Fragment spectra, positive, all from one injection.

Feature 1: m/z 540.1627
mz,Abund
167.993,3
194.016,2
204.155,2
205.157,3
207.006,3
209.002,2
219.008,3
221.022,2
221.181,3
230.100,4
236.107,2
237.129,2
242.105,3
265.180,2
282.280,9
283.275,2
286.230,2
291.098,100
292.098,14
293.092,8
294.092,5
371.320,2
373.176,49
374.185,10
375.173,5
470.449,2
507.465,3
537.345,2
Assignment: Tentative formulas, best first: C29H27NNaO8+, score 0.22. Observed at 604 s.

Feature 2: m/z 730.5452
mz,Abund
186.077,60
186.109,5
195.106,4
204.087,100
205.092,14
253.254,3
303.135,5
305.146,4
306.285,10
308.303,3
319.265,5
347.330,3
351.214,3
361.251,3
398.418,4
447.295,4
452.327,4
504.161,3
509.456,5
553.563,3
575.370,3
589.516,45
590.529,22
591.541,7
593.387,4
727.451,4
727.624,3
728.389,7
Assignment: Tentative composition C40H76NO10+. Another ion of the same compound would help confirm this. Observed at 606 s.
Peaks:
m/z 186.077 C8H12NO4+
m/z 204.087 C8H14NO5+
m/z 509.456 C32H61O4+
m/z 589.516 C38H69O4+
m/z 590.529 C38H70O4+•

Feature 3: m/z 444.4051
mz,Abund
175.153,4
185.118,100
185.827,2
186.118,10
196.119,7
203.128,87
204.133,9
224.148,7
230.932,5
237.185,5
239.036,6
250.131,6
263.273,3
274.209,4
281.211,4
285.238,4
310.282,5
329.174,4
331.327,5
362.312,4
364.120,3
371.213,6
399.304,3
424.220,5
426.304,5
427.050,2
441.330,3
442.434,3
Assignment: Tentative composition C26H54NO4+. Likely class: Fatty Acyls. This scan alone may not settle the call. Observed at 607 s.
Structure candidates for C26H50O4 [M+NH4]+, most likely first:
Dioctyl sebacate, CCCCCCCCOC(=O)CCCCCCCCC(=O)OCCCCCCCC: 0.22
bis (2ethylhexyl) sebacate, CCCCC(CC)COC(=O)CCCCCCCCC(=O)OCC(CC)CCCC: 0.09
other: 0.69
Peaks:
m/z 185.118 C10H17O3+
m/z 203.128 C10H19O4+
m/z 237.185 C15H25O2+

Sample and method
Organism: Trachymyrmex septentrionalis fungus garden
Instrument: maXis
Method: C18 reversed phase, ESI, maXis Q-TOF
Extract: dichloromethane/methanol
Material: fungus garden
Data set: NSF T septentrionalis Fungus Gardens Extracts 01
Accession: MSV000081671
